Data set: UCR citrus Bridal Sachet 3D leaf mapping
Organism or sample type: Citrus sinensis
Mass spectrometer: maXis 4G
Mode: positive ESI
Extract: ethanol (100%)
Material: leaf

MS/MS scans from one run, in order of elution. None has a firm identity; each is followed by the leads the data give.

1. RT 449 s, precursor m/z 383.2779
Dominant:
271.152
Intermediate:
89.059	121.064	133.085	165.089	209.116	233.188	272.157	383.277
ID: [M+H]+ of C22H38O5; a weak lead is Triton X-45(n=4), CC(C)(C)CC(C)(C)c1ccc(OCCOCCOCCOCCO)cc1 or something close to it.
Annotated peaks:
  121.064 C8H9O+
  165.089 C10H13O2+
  209.116 C12H17O3+
  233.188 C16H25O+
  271.152 C14H23O5+
  383.277 precursor
Candidates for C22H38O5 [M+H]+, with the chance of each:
  Triton X-45(n=4), CC(C)(C)CC(C)(C)c1ccc(OCCOCCOCCOCCO)cc1 44%
  CCCCCC(C)(C)c1ccc(OCCOCCOCCOCCO)cc1 4%
  something else 52%

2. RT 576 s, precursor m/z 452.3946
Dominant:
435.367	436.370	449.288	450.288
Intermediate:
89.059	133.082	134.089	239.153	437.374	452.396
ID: Composition C24H54NO6+; not identified further. A better scan would help confirm this. Some main peaks are unassigned, so the spectrum may be mixed.

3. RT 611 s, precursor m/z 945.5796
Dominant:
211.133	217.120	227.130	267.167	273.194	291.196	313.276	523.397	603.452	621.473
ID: Precursor loses C12H20O10 to 621.473.

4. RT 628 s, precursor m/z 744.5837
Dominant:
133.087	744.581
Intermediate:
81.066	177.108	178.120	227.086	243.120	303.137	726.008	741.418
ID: Best ion formula, uncertain: C38H82NO12+. The call may need more than this one scan.

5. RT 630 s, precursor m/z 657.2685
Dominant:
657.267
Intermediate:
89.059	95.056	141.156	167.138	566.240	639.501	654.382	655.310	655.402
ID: Low-mass fragments fit 89.059 C4H9O2+.
